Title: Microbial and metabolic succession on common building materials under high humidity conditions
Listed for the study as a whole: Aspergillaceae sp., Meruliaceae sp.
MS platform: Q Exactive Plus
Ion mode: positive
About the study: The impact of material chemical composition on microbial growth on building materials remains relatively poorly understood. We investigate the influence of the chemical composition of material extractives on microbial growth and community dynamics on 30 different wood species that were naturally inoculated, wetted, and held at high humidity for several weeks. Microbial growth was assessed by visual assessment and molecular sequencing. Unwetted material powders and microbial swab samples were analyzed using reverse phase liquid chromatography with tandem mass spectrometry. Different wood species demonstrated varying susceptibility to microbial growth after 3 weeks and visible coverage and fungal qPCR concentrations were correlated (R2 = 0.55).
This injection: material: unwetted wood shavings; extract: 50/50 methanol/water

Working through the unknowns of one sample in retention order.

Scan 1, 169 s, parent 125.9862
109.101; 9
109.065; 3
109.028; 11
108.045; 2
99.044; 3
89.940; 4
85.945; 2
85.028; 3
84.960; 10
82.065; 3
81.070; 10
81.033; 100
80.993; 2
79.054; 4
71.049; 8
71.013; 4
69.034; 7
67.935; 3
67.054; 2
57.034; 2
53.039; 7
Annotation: No formula scored well. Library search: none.

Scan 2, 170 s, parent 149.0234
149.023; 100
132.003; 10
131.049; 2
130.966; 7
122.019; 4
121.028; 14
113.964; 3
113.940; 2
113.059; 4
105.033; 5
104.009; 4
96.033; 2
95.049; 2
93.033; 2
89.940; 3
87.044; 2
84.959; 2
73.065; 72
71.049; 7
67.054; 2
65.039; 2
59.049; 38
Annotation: Best ion formula, uncertain: C8H5O3+. This spectrum alone may not be enough to confirm it.

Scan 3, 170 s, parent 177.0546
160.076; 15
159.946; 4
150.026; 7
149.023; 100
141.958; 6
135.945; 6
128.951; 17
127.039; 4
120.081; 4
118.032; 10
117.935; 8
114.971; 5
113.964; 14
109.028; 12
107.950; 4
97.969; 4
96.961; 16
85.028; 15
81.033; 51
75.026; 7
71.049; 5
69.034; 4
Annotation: Likely Monoethyl phthalate, CCOC(=O)c1ccccc1C(=O)O or a close isomer (C10H10O4, [M+H-H2O]+).
Ranked candidates for C10H10O4 [M+H-H2O]+: 0.49 Monoethyl phthalate, CCOC(=O)c1ccccc1C(=O)O; 0.51 something else
Fragment ions: 69.034 C4H5O+ (C6H4O2 lost); 81.033 C5H5O+ (C5H4O2 lost); 85.028 C4H5O2+ (C6H4O lost); 109.028 C6H5O2+ (C4H4O lost); 149.023 C8H5O3+ (C2H4 lost)

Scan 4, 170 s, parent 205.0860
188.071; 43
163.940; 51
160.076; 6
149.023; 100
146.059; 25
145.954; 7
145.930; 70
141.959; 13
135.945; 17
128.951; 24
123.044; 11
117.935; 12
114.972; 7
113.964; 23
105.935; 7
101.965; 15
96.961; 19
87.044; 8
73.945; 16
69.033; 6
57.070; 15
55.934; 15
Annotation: Best ion formula, uncertain: C12H13O3+. Some main peaks are unassigned, so the spectrum may be mixed.

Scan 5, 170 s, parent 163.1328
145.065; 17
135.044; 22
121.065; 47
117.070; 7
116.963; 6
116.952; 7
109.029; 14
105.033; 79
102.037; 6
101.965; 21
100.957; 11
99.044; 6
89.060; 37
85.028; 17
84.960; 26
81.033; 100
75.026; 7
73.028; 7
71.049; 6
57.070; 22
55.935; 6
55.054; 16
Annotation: Likely formula C8H18O3 ([M+H]+, ion C8H19O3+).

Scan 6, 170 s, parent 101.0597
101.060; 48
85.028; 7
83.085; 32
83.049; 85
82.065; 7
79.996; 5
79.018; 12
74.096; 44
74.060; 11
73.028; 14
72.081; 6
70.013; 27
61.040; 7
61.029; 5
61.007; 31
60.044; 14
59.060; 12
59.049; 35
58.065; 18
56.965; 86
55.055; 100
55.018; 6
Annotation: Likely formula C5H8O2 ([M+H]+, ion C5H9O2+).

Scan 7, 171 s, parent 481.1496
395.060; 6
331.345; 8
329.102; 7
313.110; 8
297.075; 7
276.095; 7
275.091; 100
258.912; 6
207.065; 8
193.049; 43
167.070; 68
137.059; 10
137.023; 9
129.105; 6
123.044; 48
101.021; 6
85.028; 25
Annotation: Small ions: 167.070 C9H11O3+, 123.044 C7H7O2+, 85.028 C4H5O2+. No formula scored well. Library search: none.

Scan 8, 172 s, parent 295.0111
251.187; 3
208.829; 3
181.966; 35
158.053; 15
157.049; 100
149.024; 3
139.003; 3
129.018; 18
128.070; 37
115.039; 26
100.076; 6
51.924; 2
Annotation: Small ions: 157.049 C7H9O4+, 129.018 C5H5O4+, 115.039 C5H7O3+. No formula scored well. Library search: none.

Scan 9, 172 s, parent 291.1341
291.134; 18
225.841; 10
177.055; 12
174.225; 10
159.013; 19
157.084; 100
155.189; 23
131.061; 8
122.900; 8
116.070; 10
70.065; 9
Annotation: Small ions: 131.061 C8H7N2+, 116.070 C5H10NO2+, 70.065 C4H8N+. No formula scored well. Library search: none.

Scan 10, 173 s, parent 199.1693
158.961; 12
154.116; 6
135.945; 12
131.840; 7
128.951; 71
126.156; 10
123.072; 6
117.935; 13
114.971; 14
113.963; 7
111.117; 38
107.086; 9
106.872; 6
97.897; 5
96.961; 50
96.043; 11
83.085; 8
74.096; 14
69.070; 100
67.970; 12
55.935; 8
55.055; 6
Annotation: Likely formula C12H22O2 ([M+H]+, ion C12H23O2+). Some main peaks are unassigned, so the spectrum may be mixed.

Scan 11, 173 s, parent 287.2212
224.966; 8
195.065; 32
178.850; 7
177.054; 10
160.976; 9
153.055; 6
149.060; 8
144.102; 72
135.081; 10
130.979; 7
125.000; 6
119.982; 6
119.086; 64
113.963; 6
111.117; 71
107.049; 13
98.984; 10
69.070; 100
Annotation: [M+H]+ of C16H30O4, probably 2,2,4-Trimethyl-1,3-pentadienol diisobutyrate, CC(C)C(=O)OCC(C)(C)C(OC(=O)C(C)C)C(C)C. This scan alone may not settle the call.
Ranked candidates for C16H30O4 [M+H]+: 0.75 2,2,4-Trimethyl-1,3-pentadienol diisobutyrate, CC(C)C(=O)OCC(C)(C)C(OC(=O)C(C)C)C(C)C; 0.25 something else
Fragment ions: 69.070 C5H9+; 107.049 C7H7O+ (C9H24O3 lost); 111.117 C8H15+ (C8H16O4 lost); 119.086 C9H11+ (C7H20O4 lost); 135.081 C9H11O+ (C7H20O3 lost)

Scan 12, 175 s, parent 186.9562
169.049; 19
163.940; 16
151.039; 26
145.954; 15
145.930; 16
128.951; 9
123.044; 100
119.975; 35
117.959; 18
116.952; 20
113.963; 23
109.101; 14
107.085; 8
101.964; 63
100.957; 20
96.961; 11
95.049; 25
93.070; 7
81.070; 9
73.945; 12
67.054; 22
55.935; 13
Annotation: Reads as inorganic or metal-containing ion. This scan alone may not settle the call.

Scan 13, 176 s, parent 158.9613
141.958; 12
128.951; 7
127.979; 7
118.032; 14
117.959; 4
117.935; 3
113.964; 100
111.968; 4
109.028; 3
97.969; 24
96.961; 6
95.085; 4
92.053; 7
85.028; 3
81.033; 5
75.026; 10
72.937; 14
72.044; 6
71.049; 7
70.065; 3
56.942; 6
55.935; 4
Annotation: Reads as inorganic or metal-containing ion.

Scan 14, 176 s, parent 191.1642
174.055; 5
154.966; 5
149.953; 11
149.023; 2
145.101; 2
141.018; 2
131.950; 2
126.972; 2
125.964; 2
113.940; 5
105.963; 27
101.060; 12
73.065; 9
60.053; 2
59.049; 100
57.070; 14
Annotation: Likely formula C10H22O3 ([M+H]+, ion C10H23O3+).
Ranked candidates for C10H22O3 [M+H]+: 0.18 1-(1-butoxypropan-2-yloxy)propan-2-ol, CCCCOCC(C)OCC(C)O; 0.05 2-(2-butoxypropoxy)propan-1-ol, CCCCOC(C)COC(C)CO; 0.77 something else
Fragment ions: 57.070 C4H9+ (C6H14O3 lost); 59.049 C3H7O+ (C7H16O2 lost); 73.065 C4H9O+ (C6H14O2 lost); 101.060 C5H9O2+ (C5H14O lost)

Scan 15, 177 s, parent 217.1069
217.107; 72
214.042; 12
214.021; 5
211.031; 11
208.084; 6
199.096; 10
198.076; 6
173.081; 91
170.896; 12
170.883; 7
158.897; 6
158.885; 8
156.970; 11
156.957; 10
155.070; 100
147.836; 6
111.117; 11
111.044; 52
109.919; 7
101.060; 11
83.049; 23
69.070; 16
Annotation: [M+H]+ of C10H16O5; a weak lead is Lactone G (AA-DEG), O=C1CCCCC(=O)OCCOCCO1 or something close to it.
Ranked candidates: 0.32 Lactone G (AA-DEG), O=C1CCCCC(=O)OCCOCCO1 as [M+H]+; 0.07 bis(2-hydroxyethyl) hexanedioate, O=C(CCCCC(=O)OCCO)OCCO as [M+H-H2O]+; 0.06 6-[2-(2-hydroxyethoxy)ethoxy]-6-oxohexanoic acid, O=C(O)CCCCC(=O)OCCOCCO as [M+H-H2O]+; 0.55 something else
Fragment ions: 69.070 C5H9+ (C5H8O5 lost); 83.049 C5H7O+ (C5H10O4 lost); 101.060 C5H9O2+ (C5H8O3 lost); 111.044 C6H7O2+ (C4H10O3 lost); 111.117 C8H15+ (C2H2O5 lost); 155.070 C8H11O3+ (C2H6O2 lost); 173.081 C8H13O4+ (C2H4O lost); 199.096 C10H15O4+ (H2O lost); 217.107 C10H17O5+ precursor

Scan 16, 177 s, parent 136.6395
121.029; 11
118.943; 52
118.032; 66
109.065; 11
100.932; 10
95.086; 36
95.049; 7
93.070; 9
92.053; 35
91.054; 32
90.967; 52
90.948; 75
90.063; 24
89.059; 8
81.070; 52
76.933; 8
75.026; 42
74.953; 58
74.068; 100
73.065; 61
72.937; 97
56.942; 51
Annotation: No formula scored well. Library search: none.

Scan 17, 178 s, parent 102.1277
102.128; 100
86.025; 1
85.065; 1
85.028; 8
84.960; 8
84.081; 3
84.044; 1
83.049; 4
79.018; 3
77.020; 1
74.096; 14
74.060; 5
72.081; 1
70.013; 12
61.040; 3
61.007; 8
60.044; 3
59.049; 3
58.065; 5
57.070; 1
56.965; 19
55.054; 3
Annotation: Ion formula C6H16N+; adduct and structure open.

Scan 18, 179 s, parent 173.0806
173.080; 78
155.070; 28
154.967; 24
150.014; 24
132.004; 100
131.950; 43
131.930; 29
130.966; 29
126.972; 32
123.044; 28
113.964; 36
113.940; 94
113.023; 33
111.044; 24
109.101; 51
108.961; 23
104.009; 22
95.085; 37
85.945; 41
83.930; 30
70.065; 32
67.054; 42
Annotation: Neutral losses: H2O to 155.070. Small ions: 155.070 C8H11O3+, 113.023 C5H5O3+, 111.044 C6H7O2+, 95.085 C7H11+, 70.065 C4H8N+, 67.054 C5H7+. Commonly read as 70.065 (proline immonium), though other structures fit. No formula scored well. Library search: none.

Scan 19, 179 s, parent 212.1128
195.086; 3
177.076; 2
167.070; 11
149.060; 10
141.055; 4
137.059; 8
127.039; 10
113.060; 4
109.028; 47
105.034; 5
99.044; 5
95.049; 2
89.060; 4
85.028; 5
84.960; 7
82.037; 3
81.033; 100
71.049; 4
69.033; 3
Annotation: Likely Quebrachitol, COC1C(O)C(O)C(O)C(O)C1O or a close isomer (C7H14O6, [M+NH4]+).
Ranked candidates for C7H14O6 [M+NH4]+: 0.36 Quebrachitol, COC1C(O)C(O)C(O)C(O)C1O; 0.06 5-(hydroperoxymethyl)cyclohexane-1,2,3,5-tetrol, OOCC1(O)CC(O)C(O)C(O)C1; 0.58 something else
Fragment ions: 71.049 C4H7O+ (C3H11NO5 lost); 81.033 C5H5O+ (C2H13NO5 lost); 85.028 C4H5O2+ (C3H13NO4 lost); 99.044 C5H7O2+ (C2H11NO4 lost); 105.034 C7H5O+ (H13NO5 lost); 109.028 C6H5O2+ (CH13NO4 lost); 127.039 C6H7O3+ (CH11NO3 lost)

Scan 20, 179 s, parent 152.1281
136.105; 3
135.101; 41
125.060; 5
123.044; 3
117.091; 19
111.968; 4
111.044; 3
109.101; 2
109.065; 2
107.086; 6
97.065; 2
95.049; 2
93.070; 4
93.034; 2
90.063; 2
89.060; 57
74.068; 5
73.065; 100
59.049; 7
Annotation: [M+NH4]+ of C6H14O3; best candidate, uncertain: 2-(2-Ethoxyethoxy)ethanol, CCOCCOCCO. Class: Organooxygen compounds.
Ranked candidates for C6H14O3 [M+NH4]+: 0.54 2-(2-Ethoxyethoxy)ethanol, CCOCCOCCO; 0.46 something else
Fragment ions: 59.049 C3H7O+ (C3H11NO2 lost); 73.065 C4H9O+ (C2H9NO2 lost); 89.060 C4H9O2+ (C2H9NO lost); 117.091 C6H13O2+ (H2O + NH3 lost); 135.101 C6H15O3+ (NH3 lost)

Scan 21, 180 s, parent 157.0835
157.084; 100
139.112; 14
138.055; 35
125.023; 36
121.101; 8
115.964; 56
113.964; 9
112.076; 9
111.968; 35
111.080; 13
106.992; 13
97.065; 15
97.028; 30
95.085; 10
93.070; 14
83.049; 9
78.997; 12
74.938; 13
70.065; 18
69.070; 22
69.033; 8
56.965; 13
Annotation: Small ions: 112.076 C6H10NO+, 111.080 C7H11O+, 97.028 C5H5O2+, 83.049 C5H7O+. No formula scored well. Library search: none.

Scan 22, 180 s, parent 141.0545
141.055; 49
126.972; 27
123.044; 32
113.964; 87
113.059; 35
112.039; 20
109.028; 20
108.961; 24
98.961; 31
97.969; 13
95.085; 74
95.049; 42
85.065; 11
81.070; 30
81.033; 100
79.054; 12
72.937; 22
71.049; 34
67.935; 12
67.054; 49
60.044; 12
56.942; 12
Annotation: Likely formula C7H8O3 ([M+H]+, ion C7H9O3+).
Fragment ions: 67.054 C5H7+ (C2H2O3 lost); 71.049 C4H7O+ (C3H2O2 lost); 79.054 C6H7+ (CH2O3 lost); 81.033 C5H5O+ (C2H4O2 lost); 85.065 C5H9O+ (C2O2 lost); 95.049 C6H7O+ (CH2O2 lost); 109.028 C6H5O2+ (CH4O lost); 113.059 C6H9O2+ (CO lost); 123.044 C7H7O2+ (H2O lost); 141.055 C7H9O3+ precursor
